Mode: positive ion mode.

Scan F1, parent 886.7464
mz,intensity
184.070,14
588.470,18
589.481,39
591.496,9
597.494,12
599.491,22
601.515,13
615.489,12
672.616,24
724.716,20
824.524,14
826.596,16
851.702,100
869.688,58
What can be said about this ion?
Ion formula C55H100NO7+; adduct and structure open. A better scan would help confirm this. Observed at 9.0 min.

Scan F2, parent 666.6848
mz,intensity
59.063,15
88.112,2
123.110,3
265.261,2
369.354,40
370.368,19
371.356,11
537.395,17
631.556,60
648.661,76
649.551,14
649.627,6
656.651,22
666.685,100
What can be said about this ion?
Likely inorganic or metal-containing ion. A better scan would help confirm this. Observed at 9.0 min.

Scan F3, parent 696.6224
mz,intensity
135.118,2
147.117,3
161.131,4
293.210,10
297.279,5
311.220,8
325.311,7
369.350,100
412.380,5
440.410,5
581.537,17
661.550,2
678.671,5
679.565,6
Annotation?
Tentative formulas, best first: C41H82N3O5+ (78% of fragment height). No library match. Observed at 9.1 min.

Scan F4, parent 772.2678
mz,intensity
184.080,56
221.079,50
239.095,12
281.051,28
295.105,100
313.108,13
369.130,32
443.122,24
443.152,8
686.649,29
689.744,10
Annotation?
Likely siloxane background ion. A better scan would help confirm this. Observed at 9.2 min.

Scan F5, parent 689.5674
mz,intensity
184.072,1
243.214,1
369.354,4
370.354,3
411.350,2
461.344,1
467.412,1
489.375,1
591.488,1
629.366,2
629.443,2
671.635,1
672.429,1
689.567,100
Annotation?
Tentative composition C41H78NaO6+. Observed at 9.2 min.

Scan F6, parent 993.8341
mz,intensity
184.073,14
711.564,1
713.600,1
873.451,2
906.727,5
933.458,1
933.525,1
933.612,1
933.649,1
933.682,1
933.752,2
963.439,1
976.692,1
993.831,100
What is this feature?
Tentative composition C59H114N2O7P+. Observed at 9.2 min.
Peak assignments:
  184.073 C5H15NO4P+
  711.564 C42H80O6P+
  906.727 C54H101NO7P+ (loss of C5H13N)
  933.752 C56H104NO7P+•
  993.831 precursor

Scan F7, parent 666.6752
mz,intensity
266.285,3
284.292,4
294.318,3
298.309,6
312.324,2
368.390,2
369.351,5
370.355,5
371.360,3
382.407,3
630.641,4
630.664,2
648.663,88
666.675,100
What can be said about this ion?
C43H88NO3+; most likely C43H87NO3 as [M+H]+. No structure assigned. Class: Sphingolipids. A better scan would help confirm this. Observed at 9.3 min.
Peak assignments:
  298.309 C19H40NO+
  648.663 C43H86NO2+ (loss of H2O)
  666.675 precursor

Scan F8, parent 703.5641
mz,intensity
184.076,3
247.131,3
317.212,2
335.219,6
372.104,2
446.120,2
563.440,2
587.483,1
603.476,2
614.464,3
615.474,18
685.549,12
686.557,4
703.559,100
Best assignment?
Probably CE 18:2;O2, C45H76O4, as [M+Na]+. Another ion of the same compound would help confirm this. Observed at 9.3 min.
Peak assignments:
  317.212 C20H29O3+
  335.219 C18H32NaO4+
  563.440 C36H60NaO3+
  587.483 C39H64NaO2+
  603.476 C39H64NaO3+
  615.474 C40H64NaO3+ (loss of C5H12O)
  685.549 C45H74NaO3+ (loss of H2O)
  686.557 C45H75NaO3+•
  703.559 precursor

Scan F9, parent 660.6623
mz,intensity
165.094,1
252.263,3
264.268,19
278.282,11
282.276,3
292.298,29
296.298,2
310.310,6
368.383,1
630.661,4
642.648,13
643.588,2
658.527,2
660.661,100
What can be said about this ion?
Ion formula C44H86NO2+; adduct and structure open. Class: Sphingolipids. A better scan would help confirm this. Observed at 9.3 min.
Peak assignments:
  264.268 C18H34N+
  292.298 C20H38N+
  310.310 C20H40NO+
  660.661 precursor

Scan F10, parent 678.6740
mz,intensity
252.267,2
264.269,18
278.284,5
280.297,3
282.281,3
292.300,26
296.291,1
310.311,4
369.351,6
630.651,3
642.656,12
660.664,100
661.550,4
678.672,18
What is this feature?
A weak lead: Cer 44:1;O2, C44H87NO3, [M+H]+. Observed at 9.3 min.
Peak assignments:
  264.269 C18H34N+
  278.284 C19H36N+
  292.300 C20H38N+
  310.311 C20H40NO+
  369.351 C27H45+
  642.656 C44H84NO+ (loss of 2 H2O)
  660.664 C44H86NO2+ (loss of H2O)
  678.672 precursor

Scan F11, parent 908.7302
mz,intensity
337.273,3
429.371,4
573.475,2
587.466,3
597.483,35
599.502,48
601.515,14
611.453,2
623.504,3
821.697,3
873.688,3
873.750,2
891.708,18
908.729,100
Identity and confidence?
C57H98NO7+; most likely C57H94O7 as [M+NH4]+. No structure assigned. Class: Glycerolipids. Observed at 9.4 min.
Peak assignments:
  337.273 C21H37O3+
  429.371 C29H49O2+
  587.466 C37H63O5+
  599.502 C39H67O4+
  623.504 C41H67O4+
  821.697 C54H93O5+ (loss of C3H5NO2)
  891.708 C57H95O7+ (loss of NH3)
  908.729 precursor

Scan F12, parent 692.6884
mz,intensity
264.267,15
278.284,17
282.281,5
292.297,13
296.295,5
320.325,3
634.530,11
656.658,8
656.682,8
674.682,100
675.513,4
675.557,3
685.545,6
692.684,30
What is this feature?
Lipid Cer 45:1;O2 (C45H89NO3, [M+H]+); chains and positions are not fixed. A better scan would help confirm this. Observed at 9.5 min.
Peak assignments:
  264.267 C18H34N+
  278.284 C19H36N+
  296.295 C19H38NO+
  674.682 C45H88NO2+ (loss of H2O)
  692.684 precursor

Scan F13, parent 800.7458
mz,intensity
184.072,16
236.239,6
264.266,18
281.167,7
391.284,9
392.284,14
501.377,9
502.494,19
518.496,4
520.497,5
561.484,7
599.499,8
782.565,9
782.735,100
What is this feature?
Probably Cer 52:4;O3, C52H97NO4, as [M+H]+. A better scan would help confirm this. Observed at 9.5 min.
Peak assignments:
  184.072 C9H12O4+•
  236.239 C16H30N+
  391.284 C24H39O4+
  518.496 C34H64NO2+
  782.735 C52H96NO3+ (loss of H2O)

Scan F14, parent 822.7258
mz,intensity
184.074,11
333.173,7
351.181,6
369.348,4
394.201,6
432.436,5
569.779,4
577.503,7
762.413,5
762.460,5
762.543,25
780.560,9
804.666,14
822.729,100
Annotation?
Formula: undetermined. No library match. Observed at 9.5 min.

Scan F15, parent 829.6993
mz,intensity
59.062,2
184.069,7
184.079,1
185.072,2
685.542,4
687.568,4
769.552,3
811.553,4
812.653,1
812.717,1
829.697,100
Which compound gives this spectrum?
Tentative composition C51H93N2O6+. Another ion of the same compound would help confirm this. Observed at 9.5 min.

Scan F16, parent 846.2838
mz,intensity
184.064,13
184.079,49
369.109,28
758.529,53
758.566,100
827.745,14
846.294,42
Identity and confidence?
Likely siloxane background ion. A better scan would help confirm this. Observed at 9.5 min.

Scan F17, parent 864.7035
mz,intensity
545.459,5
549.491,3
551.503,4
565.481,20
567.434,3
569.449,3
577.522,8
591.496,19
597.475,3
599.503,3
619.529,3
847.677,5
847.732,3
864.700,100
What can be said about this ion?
Neutral losses: NH3 to 847.677. Formula: undetermined. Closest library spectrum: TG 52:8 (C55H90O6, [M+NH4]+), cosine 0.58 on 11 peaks; too weak to name it. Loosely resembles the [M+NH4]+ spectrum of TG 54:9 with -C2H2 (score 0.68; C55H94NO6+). Observed at 9.5 min.

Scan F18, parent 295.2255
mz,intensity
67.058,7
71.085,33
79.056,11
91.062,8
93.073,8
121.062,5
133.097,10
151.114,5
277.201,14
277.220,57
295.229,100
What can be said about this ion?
C18H31O3+; most likely C18H30O3 as [M+H]+. No structure assigned. Observed at 9.5 min.

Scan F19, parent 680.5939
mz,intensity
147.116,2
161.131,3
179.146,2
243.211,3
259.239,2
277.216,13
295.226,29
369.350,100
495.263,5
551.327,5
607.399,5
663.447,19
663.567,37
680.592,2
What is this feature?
[M+NH4]+ of C45H74O3; a weak lead is CCCc1oc(CCCCCCCCC(=O)OC2CCC3(C)C(=CCC4C3CCC3(C)C(C(C)CCCC(C)C)CCC43)C2)c(C)c1C or something close to it. Class: Steroids and steroid derivatives. Observed at 9.5 min.
Peak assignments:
  277.216 C18H29O2+
  295.226 C18H31O3+
  369.350 C27H45+
  663.567 C45H75O3+ (loss of NH3)
  680.592 precursor
Ranked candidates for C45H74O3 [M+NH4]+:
  CCCCCc1oc(CCCCCCC(=O)OC2CCC3(C)C(=CCC4C3CCC3(C)C(C(C)CCCC(C)C)CCC43)C2)c(C)c1C: 14%
  CCCc1oc(CCCCCCCCC(=O)OC2CCC3(C)C(=CCC4C3CCC3(C)C(C(C)CCCC(C)C)CCC43)C2)c(C)c1C: 10%
  other: 76%

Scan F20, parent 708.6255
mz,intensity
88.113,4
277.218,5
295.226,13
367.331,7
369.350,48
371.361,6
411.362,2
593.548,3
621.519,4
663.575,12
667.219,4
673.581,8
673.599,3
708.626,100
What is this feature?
[M+NH4]+ of C47H78O3; a weak lead is CCCCCc1oc(CCCCCCCCC(=O)OC2CCC3(C)C(=CCC4C3CCC3(C)C(C(C)CCCC(C)C)CCC43)C2)c(C)c1C or something close to it. Class: Steroids and steroid derivatives. Observed at 9.5 min.
Peak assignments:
  295.226 C18H31O3+
  369.350 C27H45+
  411.362 C29H47O+
  663.575 C45H75O3+ (loss of C2H7N)
  708.626 precursor
Ranked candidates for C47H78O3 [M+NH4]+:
  CCCCCc1oc(CCCCCCCCC(=O)OC2CCC3(C)C(=CCC4C3CCC3(C)C(C(C)CCCC(C)C)CCC43)C2)c(C)c1C: 6%
  CCCCCCc1cc(C)c(CCCCCCCCC(=O)OC2CCC3(C)C(=CCC4C3CCC3(C)C(C(C)CCCC(C)C)CCC43)C2)o1: 6%
  CCCc1oc(CCCCCCCCCCC(=O)OC2CCC3(C)C(=CCC4C3CCC3(C)C(C(C)CCCC(C)C)CCC43)C2)c(C)c1C: 4%
  other: 84%

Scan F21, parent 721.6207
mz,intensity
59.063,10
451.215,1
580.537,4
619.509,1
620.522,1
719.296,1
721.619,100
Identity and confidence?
Ion formula C47H81N2O3+; adduct and structure open. Another ion of the same compound would help confirm this. Observed at 9.5 min.

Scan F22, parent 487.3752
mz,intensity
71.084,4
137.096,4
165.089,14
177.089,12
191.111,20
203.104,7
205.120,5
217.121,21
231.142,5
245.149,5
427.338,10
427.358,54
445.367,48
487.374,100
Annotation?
Tentative composition C31H51O4+. Observed at 9.6 min.
Peak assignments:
  71.084 C5H11+
  137.096 C9H13O+
  217.121 C14H17O2+
  427.358 C29H47O2+ (loss of C2H4O2)
  445.367 C29H49O3+ (loss of C2H2O)
  487.374 precursor

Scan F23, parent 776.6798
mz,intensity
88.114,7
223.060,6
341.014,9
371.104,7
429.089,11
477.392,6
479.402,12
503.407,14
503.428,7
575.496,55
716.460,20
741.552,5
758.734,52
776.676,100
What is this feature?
Tentative composition C48H90NO6+. A better scan would help confirm this. Observed at 9.7 min.

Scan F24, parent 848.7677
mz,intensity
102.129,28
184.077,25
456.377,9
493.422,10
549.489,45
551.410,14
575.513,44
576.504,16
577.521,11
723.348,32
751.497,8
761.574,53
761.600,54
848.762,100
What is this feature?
Ion formula C53H102NO6+; adduct and structure open. Observed at 9.7 min.

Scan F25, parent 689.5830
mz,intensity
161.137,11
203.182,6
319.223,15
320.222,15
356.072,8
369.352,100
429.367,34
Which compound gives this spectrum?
Tentative composition C47H77O3+. Another ion of the same compound would help confirm this. Observed at 9.7 min.
Peak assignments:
  369.352 C27H45+

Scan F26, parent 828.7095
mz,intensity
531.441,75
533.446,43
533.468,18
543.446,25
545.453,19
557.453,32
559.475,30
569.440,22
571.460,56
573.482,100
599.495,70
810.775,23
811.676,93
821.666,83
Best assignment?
Tentative composition C52H94NO6+. Class: Glycerolipids. Observed at 9.7 min.
Peak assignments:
  531.441 C34H59O4+
  533.446 C33H59NO4+•
  545.453 C35H61O4+
  557.453 C36H61O4+
  559.475 C36H63O4+
  569.440 C36H59NO4+•
  571.460 C36H61NO4+•
  599.495 C38H65NO4+•
  811.676 C52H91O6+ (loss of NH3)

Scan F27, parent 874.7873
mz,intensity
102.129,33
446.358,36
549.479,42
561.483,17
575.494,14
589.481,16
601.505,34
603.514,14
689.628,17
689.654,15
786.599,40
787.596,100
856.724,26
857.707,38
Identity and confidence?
Tentative composition C55H104NO6+. Observed at 9.7 min.

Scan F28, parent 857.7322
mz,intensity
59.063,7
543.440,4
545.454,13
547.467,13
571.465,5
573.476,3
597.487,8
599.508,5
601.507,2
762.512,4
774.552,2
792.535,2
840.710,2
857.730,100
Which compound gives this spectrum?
Tentative composition C53H97N2O6+. Another ion of the same compound would help confirm this. Observed at 9.8 min.
Peak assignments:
  547.467 C30H63N2O6+
  571.465 C32H63N2O6+
  573.476 C36H63NO4+•
  599.508 C39H67O4+
  601.507 C38H67NO4+•
  840.710 C53H94NO6+ (loss of NH3)
  857.730 precursor

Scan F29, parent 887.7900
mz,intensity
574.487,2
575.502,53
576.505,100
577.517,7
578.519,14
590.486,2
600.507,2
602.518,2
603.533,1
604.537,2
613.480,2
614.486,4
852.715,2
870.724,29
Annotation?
Tentative composition C56H104NO6+. The selected precursor is its M+1 isotope peak. Observed at 9.8 min.

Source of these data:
Organism: Homo sapiens
Material: plasma
Clinical group: metabolic syndrome
Time: visit 3
Dataset: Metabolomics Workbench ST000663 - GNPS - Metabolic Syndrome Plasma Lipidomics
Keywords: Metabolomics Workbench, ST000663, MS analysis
